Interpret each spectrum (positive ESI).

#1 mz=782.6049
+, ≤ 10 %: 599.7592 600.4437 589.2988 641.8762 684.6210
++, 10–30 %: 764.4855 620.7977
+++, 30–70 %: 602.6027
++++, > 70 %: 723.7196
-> Tentative composition C45H85NO7P+. Some main peaks are unassigned, so the spectrum may be mixed. It comes off at 58.7 min.

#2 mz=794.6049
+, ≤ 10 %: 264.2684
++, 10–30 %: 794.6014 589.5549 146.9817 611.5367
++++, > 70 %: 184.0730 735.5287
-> Tentative composition C44H86NNaO7P+. This ion alone may not settle the call. It comes off at 59.0 min.
Fragment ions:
  m/z 146.9817 C2H5NaO4P+
  m/z 264.2684 C18H34N+
  m/z 735.5287 C41H77NaO7P+ loss of C3H9N
  m/z 794.6014 precursor

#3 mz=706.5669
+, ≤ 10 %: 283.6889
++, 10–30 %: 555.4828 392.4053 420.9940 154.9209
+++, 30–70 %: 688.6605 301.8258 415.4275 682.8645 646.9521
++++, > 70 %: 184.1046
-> Tentative composition C39H79NO7P+. The selected precursor is its M+2 isotope peak. It comes off at 59.1 min.

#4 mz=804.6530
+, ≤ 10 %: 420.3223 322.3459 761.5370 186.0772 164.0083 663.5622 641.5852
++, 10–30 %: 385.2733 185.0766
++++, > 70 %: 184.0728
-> Likely the lipid PC 37:0 (C45H90NO8P, [M+H]+). It comes off at 59.2 min.
Fragment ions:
  m/z 184.0728 C5H15NO4P+
  m/z 322.3459 C22H44N+
  m/z 420.3223 C22H47NO4P+

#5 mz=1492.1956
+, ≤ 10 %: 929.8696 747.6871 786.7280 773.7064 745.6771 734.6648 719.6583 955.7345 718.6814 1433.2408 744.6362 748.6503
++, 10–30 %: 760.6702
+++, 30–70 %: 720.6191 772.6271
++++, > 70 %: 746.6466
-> Tentative composition C84H169N2O14P2+. This ion alone may not settle the call. Some main peaks are unassigned, so the spectrum may be mixed. It comes off at 59.5 min.

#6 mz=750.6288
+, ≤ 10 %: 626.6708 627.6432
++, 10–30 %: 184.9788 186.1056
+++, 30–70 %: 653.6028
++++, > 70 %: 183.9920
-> Tentative formulas, best first: C42H90NO5P2+, score 0.20. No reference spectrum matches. It comes off at 60.8 min.

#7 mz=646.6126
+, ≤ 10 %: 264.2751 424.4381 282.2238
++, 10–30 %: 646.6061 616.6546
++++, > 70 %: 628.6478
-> Ion formula C42H80NO3+; adduct and structure open. A better scan would help confirm this. Some main peaks are unassigned, so the spectrum may be mixed. It comes off at 61.4 min.

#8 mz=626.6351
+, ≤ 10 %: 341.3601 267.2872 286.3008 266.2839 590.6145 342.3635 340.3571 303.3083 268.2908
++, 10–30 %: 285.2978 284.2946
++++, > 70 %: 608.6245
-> Tentative composition C40H82NO3+. The selected precursor is its M+2 isotope peak. It comes off at 63.5 min.

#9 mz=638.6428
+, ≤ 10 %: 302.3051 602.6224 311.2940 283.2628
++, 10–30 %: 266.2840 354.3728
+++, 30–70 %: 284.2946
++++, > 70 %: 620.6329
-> Likely the lipid Cer 41:0;O2 (C41H83NO3, [M+H]+). It comes off at 64.4 min.
Fragment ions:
  m/z 266.2840 C18H36N+
  m/z 283.2628 C18H35O2+
  m/z 284.2946 C18H38NO+
  m/z 302.3051 C18H40NO2+
  m/z 311.2940 C20H39O2+
  m/z 354.3728 C23H48NO+
  m/z 602.6224 C41H80NO+ loss of 2 H2O
  m/z 620.6329 C41H82NO2+ loss of H2O

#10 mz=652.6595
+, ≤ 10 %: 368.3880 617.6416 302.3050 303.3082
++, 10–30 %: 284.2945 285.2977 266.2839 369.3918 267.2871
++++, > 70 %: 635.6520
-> Ion formula C42H86NO3+; adduct and structure open. It comes off at 65.2 min.

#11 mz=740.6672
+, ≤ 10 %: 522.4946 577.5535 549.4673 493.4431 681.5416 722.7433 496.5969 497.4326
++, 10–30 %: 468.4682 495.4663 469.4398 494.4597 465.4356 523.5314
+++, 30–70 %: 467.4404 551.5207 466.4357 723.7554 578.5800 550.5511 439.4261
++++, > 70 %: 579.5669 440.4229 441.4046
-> Tentative formulas, best first: C47H86N3O3+, score 0.33. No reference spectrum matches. It comes off at 66.7 min.

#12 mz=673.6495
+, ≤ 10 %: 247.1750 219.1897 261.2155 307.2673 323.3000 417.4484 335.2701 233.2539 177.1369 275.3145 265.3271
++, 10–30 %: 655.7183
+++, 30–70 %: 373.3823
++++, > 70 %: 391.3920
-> Tentative composition C45H85O3+. It comes off at 67.5 min.
Fragment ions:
  m/z 373.3823 C27H49+
  m/z 391.3920 C27H51O+

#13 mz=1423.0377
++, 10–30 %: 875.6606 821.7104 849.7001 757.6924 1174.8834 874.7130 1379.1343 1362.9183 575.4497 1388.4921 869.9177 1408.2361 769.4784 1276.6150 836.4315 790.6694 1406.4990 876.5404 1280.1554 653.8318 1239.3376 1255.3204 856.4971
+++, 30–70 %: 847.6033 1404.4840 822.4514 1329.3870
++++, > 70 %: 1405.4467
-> Tentative composition C77H150NO17P2+. It comes off at 67.6 min.

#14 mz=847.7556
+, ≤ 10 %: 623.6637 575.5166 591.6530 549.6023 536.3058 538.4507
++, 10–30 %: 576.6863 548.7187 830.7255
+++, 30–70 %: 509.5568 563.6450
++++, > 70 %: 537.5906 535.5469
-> Tentative composition C53H100NO6+. The selected precursor is its M+1 isotope peak. It comes off at 69.0 min.

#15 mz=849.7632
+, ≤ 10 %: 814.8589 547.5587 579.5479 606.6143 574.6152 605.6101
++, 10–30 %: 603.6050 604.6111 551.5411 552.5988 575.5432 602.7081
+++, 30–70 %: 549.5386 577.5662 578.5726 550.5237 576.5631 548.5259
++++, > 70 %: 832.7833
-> Tentative composition C52H101N2O6+. This ion alone may not settle the call. It comes off at 69.1 min.

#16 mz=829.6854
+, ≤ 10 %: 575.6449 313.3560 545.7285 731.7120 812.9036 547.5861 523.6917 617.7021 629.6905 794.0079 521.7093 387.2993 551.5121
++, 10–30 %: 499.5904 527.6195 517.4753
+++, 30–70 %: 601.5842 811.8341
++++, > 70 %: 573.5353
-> Tentative composition C48H95NO7P+. The selected precursor is its M+1 isotope peak. It comes off at 69.3 min.

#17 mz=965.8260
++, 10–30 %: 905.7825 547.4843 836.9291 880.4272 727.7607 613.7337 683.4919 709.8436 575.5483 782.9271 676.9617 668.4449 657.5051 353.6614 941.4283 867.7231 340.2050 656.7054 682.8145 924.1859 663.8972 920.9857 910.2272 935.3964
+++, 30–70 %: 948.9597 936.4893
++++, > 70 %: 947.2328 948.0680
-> Tentative composition C61H109N2O6+. This ion alone may not settle the call. It comes off at 69.8 min.

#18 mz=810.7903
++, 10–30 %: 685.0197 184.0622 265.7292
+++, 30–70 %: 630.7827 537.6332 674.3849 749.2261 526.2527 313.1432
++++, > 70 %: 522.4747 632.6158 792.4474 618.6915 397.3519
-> Tentative composition C51H104NO5+. A better scan would help confirm this. It comes off at 72.1 min.

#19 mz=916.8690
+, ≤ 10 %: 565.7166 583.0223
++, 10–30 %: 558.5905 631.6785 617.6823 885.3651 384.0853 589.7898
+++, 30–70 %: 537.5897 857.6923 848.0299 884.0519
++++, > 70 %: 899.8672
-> Tentative composition C59H114NO5+. It comes off at 72.8 min.

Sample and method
Organism or sample type: Homo sapiens
Acquired on: LTQ Orbitrap Velos
Method: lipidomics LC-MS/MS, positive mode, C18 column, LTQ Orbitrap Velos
Treatment: pandemic H1N1 influenza virus (Cal04)
Strain: Calu-3
Extract: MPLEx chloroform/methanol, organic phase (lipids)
Material: cultured lung cells, lipid extract
Time: 36 h
Title: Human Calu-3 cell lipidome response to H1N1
